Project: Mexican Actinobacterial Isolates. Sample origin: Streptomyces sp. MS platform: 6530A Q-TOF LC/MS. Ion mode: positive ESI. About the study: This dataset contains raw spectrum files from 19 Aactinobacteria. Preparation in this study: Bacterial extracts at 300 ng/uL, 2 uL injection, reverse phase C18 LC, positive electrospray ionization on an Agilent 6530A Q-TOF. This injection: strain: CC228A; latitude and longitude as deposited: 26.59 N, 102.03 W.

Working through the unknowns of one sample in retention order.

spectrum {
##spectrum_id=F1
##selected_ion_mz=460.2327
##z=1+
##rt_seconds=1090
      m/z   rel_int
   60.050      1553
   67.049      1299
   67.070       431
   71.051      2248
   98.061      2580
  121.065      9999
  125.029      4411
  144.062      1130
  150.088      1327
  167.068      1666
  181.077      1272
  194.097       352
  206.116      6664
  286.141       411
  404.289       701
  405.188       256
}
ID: No formula scored well. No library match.

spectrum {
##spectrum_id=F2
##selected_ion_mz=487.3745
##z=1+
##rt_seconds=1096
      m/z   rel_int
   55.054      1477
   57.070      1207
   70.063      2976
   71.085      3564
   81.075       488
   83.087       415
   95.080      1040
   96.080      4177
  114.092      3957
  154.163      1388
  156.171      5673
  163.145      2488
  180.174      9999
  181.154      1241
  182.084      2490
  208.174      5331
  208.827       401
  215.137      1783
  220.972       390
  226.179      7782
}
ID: Low-mass fragments fit 71.085 C5H11+, 70.063 C4H8N+, 57.070 C4H9+, 55.054 C4H7+. Commonly read as 70.063 (proline immonium), though other structures fit. No formula scored well. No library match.

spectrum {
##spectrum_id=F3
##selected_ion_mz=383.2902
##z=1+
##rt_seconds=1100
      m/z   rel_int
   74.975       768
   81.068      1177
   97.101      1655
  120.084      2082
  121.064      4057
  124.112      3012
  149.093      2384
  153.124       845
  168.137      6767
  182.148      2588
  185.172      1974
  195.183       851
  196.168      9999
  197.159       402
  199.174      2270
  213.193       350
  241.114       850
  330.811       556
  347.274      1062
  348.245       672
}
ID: Ion formula probably C21H39N2O4+. This scan alone may not settle the call. (p = 0.70).
Fragment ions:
- 97.101 C7H13+
- 121.064 C8H9O+
- 124.112 C8H14N+
- 149.093 C5H13N2O3+
- 168.137 C10H18NO+
- 196.168 C12H22NO+

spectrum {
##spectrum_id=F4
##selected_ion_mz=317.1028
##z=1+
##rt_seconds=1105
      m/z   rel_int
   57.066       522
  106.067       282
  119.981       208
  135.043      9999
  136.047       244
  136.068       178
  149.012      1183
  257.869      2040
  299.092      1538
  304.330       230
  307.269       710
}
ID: Ion formula probably C17H17O6+. (p = 0.73).
Fragment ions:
- 135.043 C8H7O2+
- 299.092 C17H15O5+ (H2O lost)

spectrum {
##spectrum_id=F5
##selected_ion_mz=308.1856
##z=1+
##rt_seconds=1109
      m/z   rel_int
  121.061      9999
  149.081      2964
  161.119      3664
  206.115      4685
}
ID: Ion formula probably C17H26NO4+. (p = 0.51).
Fragment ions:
- 149.081 C6H13O4+
- 161.119 C8H17O3+
- 206.115 C12H16NO2+

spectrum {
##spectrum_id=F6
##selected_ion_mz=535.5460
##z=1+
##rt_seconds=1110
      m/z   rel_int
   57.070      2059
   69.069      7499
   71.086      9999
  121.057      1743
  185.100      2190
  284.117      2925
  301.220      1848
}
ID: Tentative formulas, best first: C36H71O2+ (69% of fragment height). If C36H71O2+: main product ions: 71.086 C5H11+, 69.069 C5H9+, 57.070 C4H9+. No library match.

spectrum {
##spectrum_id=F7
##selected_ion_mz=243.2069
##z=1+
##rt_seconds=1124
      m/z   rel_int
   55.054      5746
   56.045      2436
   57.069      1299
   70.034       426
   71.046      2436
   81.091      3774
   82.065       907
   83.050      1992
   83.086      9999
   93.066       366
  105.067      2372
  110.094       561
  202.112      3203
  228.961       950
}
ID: Low-mass fragments fit 83.086 C6H11+, 57.069 C4H9+, 55.054 C4H7+. No formula scored well. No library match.

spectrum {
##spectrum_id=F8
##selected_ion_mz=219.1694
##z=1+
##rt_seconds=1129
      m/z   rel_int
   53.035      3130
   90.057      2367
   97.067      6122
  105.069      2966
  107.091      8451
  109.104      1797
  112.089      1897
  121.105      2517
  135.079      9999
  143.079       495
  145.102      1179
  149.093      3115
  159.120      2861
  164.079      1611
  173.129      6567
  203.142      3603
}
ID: Losses from the precursor: C2H6O to 173.129. No formula scored well. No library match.

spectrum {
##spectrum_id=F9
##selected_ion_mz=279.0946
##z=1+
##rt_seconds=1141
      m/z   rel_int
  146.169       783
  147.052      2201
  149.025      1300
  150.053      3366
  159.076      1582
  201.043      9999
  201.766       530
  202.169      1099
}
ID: Losses from the precursor: C5H7NO3 to 150.053, C5H8O4 to 147.052. Tentative formulas, best first: C13H15N2O5+ (77% of fragment height). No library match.

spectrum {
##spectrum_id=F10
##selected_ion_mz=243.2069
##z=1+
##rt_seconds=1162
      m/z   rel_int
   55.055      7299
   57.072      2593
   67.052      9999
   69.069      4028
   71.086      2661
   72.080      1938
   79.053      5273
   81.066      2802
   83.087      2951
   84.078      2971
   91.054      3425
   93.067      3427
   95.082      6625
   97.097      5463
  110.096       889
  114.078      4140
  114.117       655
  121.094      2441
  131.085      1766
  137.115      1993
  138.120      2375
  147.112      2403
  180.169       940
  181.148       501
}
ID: Low-mass fragments fit 83.087 C6H11+, 72.080 C4H10N+, 71.086 C5H11+, 69.069 C5H9+, 55.055 C4H7+. No formula scored well. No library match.

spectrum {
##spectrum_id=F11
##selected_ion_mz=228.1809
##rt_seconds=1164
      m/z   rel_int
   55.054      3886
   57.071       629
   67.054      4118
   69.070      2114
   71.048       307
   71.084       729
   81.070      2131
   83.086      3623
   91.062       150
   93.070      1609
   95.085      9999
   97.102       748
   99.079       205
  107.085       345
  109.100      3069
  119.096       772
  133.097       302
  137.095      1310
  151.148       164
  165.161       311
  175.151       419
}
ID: Low-mass fragments fit 97.102 C7H13+, 69.070 C5H9+, 57.071 C4H9+, 55.054 C4H7+. Tentative formulas, best first: C13H26NS+ (82% of fragment height). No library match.

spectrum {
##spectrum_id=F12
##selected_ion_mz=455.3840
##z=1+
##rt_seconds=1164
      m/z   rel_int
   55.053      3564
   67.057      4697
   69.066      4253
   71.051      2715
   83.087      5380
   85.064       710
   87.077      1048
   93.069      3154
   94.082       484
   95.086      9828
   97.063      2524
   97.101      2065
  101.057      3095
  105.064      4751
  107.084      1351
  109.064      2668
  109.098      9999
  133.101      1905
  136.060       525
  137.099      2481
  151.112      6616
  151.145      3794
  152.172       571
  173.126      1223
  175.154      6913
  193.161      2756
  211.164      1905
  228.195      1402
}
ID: Low-mass fragments fit 105.064 C3H9N2O2+, 97.101 C7H13+, 95.086 C7H11+, 83.087 C6H11+, 71.051 C4H7O+, 55.053 C4H7+. No formula scored well. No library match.

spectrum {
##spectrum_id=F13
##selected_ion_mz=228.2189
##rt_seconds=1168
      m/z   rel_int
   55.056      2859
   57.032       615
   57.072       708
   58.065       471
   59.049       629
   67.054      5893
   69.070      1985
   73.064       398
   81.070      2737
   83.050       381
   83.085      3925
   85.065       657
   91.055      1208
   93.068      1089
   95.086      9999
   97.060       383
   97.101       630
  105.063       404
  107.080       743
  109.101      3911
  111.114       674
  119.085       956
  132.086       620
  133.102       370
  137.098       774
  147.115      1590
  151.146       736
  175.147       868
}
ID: No formula scored well. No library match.

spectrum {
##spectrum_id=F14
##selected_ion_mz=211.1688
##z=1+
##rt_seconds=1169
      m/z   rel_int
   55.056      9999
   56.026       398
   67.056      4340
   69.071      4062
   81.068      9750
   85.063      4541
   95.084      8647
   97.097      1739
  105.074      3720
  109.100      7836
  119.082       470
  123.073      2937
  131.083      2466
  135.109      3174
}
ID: Ion formula probably C13H23O2+. This scan alone may not settle the call. Some main peaks are unassigned, so the spectrum may be mixed.

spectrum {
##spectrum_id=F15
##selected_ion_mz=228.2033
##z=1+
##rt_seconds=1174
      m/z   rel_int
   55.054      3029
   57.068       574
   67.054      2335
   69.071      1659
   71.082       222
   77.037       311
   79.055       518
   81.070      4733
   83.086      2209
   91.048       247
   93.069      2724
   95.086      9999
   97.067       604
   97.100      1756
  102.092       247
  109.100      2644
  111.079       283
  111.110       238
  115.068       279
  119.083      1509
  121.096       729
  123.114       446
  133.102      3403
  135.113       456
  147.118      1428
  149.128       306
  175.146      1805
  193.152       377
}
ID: Low-mass fragments fit 57.068 C4H9+. No formula scored well. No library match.

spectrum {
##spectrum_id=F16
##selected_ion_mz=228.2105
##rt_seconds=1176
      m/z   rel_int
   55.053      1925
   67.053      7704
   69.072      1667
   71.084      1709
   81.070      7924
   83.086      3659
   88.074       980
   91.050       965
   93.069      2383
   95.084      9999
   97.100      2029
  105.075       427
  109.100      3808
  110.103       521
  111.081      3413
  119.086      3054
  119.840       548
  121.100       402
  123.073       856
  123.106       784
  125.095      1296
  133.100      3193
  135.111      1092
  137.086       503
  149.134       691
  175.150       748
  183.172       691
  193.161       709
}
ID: No formula scored well. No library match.

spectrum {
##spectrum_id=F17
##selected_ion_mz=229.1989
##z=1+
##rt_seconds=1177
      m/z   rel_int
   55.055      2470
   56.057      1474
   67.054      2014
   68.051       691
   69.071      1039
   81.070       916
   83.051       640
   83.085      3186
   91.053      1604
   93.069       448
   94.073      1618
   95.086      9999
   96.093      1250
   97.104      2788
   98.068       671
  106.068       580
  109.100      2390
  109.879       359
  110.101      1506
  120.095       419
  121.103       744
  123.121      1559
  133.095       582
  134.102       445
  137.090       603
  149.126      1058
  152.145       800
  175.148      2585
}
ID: Composition C13H26NO2+; not identified further. What was isolated is the M+1 isotope of that ion. (p = 0.98)

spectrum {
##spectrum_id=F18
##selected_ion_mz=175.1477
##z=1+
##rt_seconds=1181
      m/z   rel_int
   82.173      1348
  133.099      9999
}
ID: Ion formula probably C13H19+. Possibly formed in the source. Some main peaks are unassigned, so the spectrum may be mixed.

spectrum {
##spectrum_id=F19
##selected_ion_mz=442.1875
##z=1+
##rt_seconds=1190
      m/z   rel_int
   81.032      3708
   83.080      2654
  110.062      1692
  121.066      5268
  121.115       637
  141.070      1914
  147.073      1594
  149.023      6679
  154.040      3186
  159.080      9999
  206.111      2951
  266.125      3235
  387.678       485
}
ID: Tentative formulas, best first: C24H28NO7+ (80% of fragment height). If C24H28NO7+: peaks explained: 266.125 C10H20NO7+, 159.080 C11H11O+, 149.023 C8H5O3+, 141.070 C11H9+, 121.066 C8H9O+, 110.062 C6H8NO+, 81.032 C5H5O+. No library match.
